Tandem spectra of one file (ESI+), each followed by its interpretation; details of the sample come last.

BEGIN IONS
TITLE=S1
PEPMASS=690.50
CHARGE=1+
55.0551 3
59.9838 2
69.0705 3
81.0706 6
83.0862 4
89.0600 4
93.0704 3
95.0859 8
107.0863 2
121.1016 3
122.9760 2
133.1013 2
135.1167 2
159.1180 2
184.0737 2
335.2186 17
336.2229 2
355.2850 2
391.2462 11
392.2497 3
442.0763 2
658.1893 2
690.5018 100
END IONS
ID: Small ions: 107.0863 C8H11+, 95.0859 C7H11+, 93.0704 C7H9+, 89.0600 C4H9O2+, 83.0862 C6H11+, 81.0706 C6H9+, 69.0705 C5H9+, 55.0551 C4H7+. Commonly read as 89.0600 (polyethylene glycol unit), though other structures fit. It comes off at 7.9 min.

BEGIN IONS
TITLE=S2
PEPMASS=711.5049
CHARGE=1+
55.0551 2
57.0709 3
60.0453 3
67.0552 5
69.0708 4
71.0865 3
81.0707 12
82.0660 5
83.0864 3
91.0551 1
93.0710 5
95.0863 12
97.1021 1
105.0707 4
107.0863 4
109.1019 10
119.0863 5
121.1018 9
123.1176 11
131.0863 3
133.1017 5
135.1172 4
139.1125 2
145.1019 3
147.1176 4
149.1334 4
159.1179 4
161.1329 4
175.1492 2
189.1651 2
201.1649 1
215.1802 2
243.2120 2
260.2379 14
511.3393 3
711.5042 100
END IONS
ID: Small ions: 161.1329 C12H17+, 149.1334 C11H17+, 147.1176 C11H15+, 145.1019 C11H13+, 139.1125 C9H15O+, 131.0863 C10H11+, 119.0863 C9H11+, 109.1019 C8H13+, 107.0863 C8H11+, 105.0707 C8H9+, 97.1021 C7H13+, 95.0863 C7H11+, 91.0551 C7H7+, 83.0864 C6H11+, 82.0660 C5H8N+, 81.0707 C6H9+. It comes off at 8.0 min.

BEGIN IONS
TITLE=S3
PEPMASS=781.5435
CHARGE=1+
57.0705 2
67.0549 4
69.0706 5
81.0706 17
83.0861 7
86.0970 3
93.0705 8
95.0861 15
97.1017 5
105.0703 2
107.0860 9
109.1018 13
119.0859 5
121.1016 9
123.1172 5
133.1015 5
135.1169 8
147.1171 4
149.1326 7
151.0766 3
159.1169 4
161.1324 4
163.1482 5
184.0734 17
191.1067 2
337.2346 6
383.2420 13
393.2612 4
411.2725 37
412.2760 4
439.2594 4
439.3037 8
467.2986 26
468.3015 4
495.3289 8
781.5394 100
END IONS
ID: Small ions: 163.1482 C12H19+, 161.1324 C12H17+, 159.1169 C12H15+, 149.1326 C11H17+, 147.1171 C11H15+, 119.0859 C9H11+, 109.1018 C8H13+, 107.0860 C8H11+, 105.0703 C8H9+, 97.1017 C7H13+, 95.0861 C7H11+, 93.0705 C7H9+, 86.0970 C5H12N+, 83.0861 C6H11+, 81.0706 C6H9+, 69.0706 C5H9+, 67.0549 C5H7+, 57.0705 C4H9+. It comes off at 8.0 min.

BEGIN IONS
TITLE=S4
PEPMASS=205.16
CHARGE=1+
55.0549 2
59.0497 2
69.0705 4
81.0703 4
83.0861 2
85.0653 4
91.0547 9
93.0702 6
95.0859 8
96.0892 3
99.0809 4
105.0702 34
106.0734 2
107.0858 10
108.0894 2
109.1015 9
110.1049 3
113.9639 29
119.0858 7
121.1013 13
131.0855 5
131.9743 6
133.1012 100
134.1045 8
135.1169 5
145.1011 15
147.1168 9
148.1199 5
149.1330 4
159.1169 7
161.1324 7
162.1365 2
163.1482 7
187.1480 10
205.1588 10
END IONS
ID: Small ions: 163.1482 C12H19+, 161.1324 C12H17+, 159.1169 C12H15+, 147.1168 C11H15+, 145.1011 C11H13+, 131.0855 C10H11+, 119.0858 C9H11+, 109.1015 C8H13+, 107.0858 C8H11+, 105.0702 C8H9+, 95.0859 C7H11+, 93.0702 C7H9+, 91.0547 C7H7+. It comes off at 8.0 min.

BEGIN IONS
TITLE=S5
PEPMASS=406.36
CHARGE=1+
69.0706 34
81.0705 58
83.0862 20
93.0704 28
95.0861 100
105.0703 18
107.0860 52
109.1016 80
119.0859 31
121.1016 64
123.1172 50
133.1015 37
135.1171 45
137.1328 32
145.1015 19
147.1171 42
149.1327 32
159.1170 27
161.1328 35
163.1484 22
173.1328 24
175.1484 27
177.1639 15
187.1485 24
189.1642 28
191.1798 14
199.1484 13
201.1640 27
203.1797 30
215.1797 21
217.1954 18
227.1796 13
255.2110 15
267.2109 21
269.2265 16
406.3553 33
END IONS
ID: Small ions: 173.1328 C13H17+, 163.1484 C12H19+, 161.1328 C12H17+, 159.1170 C12H15+, 149.1327 C11H17+, 147.1171 C11H15+, 145.1015 C11H13+, 137.1328 C10H17+, 119.0859 C9H11+, 109.1016 C8H13+, 107.0860 C8H11+, 105.0703 C8H9+, 95.0861 C7H11+, 93.0704 C7H9+, 83.0862 C6H11+, 81.0705 C6H9+, 69.0706 C5H9+. It comes off at 8.0 min.

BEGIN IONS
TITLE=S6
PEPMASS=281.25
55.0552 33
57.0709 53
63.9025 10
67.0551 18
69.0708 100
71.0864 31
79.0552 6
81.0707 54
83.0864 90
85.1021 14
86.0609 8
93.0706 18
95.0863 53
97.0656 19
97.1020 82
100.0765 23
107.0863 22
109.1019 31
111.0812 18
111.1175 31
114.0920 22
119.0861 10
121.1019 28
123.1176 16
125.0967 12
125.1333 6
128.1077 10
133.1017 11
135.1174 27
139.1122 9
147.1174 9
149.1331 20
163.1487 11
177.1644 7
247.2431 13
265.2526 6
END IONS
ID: Small ions: 163.1487 C12H19+, 149.1331 C11H17+, 125.1333 C9H17+, 125.0967 C8H13O+, 111.1175 C8H15+, 111.0812 C7H11O+, 109.1019 C8H13+, 107.0863 C8H11+, 97.1020 C7H13+, 97.0656 C6H9O+, 95.0863 C7H11+, 93.0706 C7H9+, 85.1021 C6H13+, 83.0864 C6H11+, 81.0707 C6H9+. It comes off at 8.0 min.

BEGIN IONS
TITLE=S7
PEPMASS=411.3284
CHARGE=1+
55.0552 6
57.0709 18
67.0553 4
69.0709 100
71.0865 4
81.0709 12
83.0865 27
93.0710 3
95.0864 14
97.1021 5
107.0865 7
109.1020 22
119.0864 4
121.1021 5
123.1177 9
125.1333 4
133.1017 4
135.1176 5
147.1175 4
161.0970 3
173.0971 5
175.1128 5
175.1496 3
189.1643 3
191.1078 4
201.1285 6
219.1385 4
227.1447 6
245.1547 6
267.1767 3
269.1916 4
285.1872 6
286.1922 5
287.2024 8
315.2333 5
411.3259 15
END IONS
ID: Small ions: 109.1020 C8H13+. It comes off at 8.0 min.

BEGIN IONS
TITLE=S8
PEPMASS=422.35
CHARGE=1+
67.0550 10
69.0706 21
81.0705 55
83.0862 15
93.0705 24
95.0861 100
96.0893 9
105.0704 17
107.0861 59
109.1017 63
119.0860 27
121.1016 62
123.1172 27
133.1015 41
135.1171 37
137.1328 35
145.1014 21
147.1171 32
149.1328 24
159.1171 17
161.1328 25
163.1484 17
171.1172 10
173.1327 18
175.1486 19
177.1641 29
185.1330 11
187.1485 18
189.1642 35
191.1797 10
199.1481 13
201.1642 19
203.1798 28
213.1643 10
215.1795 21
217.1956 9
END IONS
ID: Small ions: 173.1327 C13H17+, 171.1172 C13H15+, 163.1484 C12H19+, 161.1328 C12H17+, 159.1171 C12H15+, 149.1328 C11H17+, 147.1171 C11H15+, 145.1014 C11H13+, 137.1328 C10H17+, 119.0860 C9H11+, 109.1017 C8H13+, 107.0861 C8H11+, 105.0704 C8H9+, 95.0861 C7H11+, 93.0705 C7H9+, 83.0862 C6H11+, 81.0705 C6H9+, 69.0706 C5H9+, 67.0550 C5H7+. It comes off at 8.1 min.

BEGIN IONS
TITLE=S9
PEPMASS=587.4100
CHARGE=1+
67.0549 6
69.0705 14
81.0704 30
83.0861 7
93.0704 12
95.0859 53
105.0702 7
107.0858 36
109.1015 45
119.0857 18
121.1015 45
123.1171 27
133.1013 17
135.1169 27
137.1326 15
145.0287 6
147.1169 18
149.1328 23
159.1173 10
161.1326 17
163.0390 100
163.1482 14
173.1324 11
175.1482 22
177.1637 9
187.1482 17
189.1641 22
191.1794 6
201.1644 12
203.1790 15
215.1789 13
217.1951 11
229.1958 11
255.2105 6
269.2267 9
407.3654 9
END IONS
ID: Small ions: 173.1324 C13H17+, 163.1482 C12H19+, 161.1326 C12H17+, 159.1173 C12H15+, 149.1328 C11H17+, 147.1169 C11H15+, 137.1326 C10H17+, 119.0857 C9H11+, 109.1015 C8H13+, 107.0858 C8H11+, 105.0702 C8H9+, 95.0859 C7H11+, 93.0704 C7H9+, 83.0861 C6H11+, 81.0704 C6H9+, 69.0705 C5H9+, 67.0549 C5H7+. It comes off at 8.1 min.

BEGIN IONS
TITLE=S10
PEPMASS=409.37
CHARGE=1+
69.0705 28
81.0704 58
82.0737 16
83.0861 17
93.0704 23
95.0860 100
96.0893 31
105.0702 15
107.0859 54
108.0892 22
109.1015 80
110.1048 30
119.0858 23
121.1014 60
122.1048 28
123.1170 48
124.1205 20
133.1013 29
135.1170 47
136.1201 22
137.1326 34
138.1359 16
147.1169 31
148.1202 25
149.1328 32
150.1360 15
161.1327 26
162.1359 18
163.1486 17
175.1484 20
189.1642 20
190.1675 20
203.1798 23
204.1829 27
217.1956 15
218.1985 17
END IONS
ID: Small ions: 163.1486 C12H19+, 161.1327 C12H17+, 149.1328 C11H17+, 147.1169 C11H15+, 137.1326 C10H17+, 119.0858 C9H11+, 109.1015 C8H13+, 107.0859 C8H11+, 105.0702 C8H9+, 95.0860 C7H11+, 93.0704 C7H9+, 83.0861 C6H11+, 81.0704 C6H9+, 69.0705 C5H9+. It comes off at 8.1 min.

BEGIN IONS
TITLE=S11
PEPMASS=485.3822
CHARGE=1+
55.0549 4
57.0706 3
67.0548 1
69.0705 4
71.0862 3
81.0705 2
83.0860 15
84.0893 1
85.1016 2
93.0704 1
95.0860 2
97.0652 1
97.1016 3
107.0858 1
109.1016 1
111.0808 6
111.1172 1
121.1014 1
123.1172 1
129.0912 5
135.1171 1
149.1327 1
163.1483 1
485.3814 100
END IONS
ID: Small ions: 163.1483 C12H19+, 149.1327 C11H17+, 129.0912 C7H13O2+, 111.1172 C8H15+, 111.0808 C7H11O+, 109.1016 C8H13+, 107.0858 C8H11+, 97.1016 C7H13+, 97.0652 C6H9O+, 95.0860 C7H11+, 93.0704 C7H9+, 85.1016 C6H13+, 83.0860 C6H11+, 81.0705 C6H9+, 71.0862 C5H11+, 69.0705 C5H9+, 67.0548 C5H7+, 57.0706 C4H9+, 55.0549 C4H7+. It comes off at 8.2 min.

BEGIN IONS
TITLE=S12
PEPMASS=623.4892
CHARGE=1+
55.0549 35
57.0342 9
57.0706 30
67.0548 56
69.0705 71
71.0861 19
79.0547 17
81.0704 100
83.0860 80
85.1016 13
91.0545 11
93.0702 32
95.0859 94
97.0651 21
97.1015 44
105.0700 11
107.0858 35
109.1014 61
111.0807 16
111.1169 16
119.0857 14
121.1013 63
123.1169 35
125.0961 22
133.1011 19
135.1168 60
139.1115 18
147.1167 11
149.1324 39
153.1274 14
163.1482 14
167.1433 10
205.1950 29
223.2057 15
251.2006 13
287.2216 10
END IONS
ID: Small ions: 167.1433 C11H19O+, 163.1482 C12H19+, 149.1324 C11H17+, 147.1167 C11H15+, 125.0961 C8H13O+, 119.0857 C9H11+, 111.1169 C8H15+, 111.0807 C7H11O+, 109.1014 C8H13+, 107.0858 C8H11+, 105.0700 C8H9+, 97.1015 C7H13+, 97.0651 C6H9O+, 95.0859 C7H11+, 93.0702 C7H9+, 91.0545 C7H7+, 85.1016 C6H13+, 83.0860 C6H11+, 81.0704 C6H9+, 79.0547 C6H7+, 71.0861 C5H11+, 69.0705 C5H9+, 67.0548 C5H7+, 57.0706 C4H9+, 57.0342 C3H5O+, 55.0549 C4H7+. It comes off at 8.2 min.

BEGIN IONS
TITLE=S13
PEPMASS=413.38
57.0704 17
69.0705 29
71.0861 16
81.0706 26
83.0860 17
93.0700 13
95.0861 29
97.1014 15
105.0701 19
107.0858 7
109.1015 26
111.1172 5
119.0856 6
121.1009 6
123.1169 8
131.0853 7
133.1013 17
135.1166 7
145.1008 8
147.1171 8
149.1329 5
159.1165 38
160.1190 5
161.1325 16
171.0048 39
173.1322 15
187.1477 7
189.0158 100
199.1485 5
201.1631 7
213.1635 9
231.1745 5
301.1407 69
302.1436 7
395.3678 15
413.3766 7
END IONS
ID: Small ions: 173.1322 C13H17+, 161.1325 C12H17+, 159.1165 C12H15+, 149.1329 C11H17+, 147.1171 C11H15+, 145.1008 C11H13+, 131.0853 C10H11+, 119.0856 C9H11+, 111.1172 C8H15+, 109.1015 C8H13+, 107.0858 C8H11+, 105.0701 C8H9+, 97.1014 C7H13+, 95.0861 C7H11+, 93.0700 C7H9+, 83.0860 C6H11+, 81.0706 C6H9+, 71.0861 C5H11+, 69.0705 C5H9+, 57.0704 C4H9+. It comes off at 8.3 min.

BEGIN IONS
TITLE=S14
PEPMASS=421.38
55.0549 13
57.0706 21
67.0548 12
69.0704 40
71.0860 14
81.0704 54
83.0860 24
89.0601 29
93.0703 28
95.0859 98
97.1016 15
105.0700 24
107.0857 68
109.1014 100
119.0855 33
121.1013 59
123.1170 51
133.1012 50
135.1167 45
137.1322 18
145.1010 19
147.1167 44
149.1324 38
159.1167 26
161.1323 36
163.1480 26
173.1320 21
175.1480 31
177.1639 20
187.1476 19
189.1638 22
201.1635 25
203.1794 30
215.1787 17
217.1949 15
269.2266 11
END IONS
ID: Small ions: 173.1320 C13H17+, 163.1480 C12H19+, 161.1323 C12H17+, 159.1167 C12H15+, 149.1324 C11H17+, 147.1167 C11H15+, 145.1010 C11H13+, 137.1322 C10H17+, 119.0855 C9H11+, 109.1014 C8H13+, 107.0857 C8H11+, 105.0700 C8H9+, 97.1016 C7H13+, 95.0859 C7H11+, 93.0703 C7H9+, 89.0601 C4H9O2+, 83.0860 C6H11+, 81.0704 C6H9+, 71.0860 C5H11+, 69.0704 C5H9+, 67.0548 C5H7+, 57.0706 C4H9+, 55.0549 C4H7+. Commonly read as 89.0601 (polyethylene glycol unit), though other structures fit. It comes off at 8.3 min.

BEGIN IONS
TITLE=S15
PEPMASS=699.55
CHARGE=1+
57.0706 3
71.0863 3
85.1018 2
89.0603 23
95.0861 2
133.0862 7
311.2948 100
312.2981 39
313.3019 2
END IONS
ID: Small ions: 89.0603 C4H9O2+. Commonly read as 89.0603 (polyethylene glycol unit), though other structures fit. It comes off at 8.3 min.

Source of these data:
Source: Euphorbiaceae
MS platform: Q-Exactive Plus
Study design: Crude ethyl acetate extracts of many endemic New Caledonian Euphorbiaceae plant specimens were profiled by untargeted LC-MS/MS for biodiversity and natural product discovery. Each run is a different specimen extract.
Preparation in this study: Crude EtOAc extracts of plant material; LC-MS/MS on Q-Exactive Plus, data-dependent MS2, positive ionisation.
Material: plant crude extract
Method: Q-Exactive Plus, ddMS2, positive mode
Extract: ethyl acetate
Setting: New Caledonia
Title: New Caledonian Euphorbiaceae part2
Accession: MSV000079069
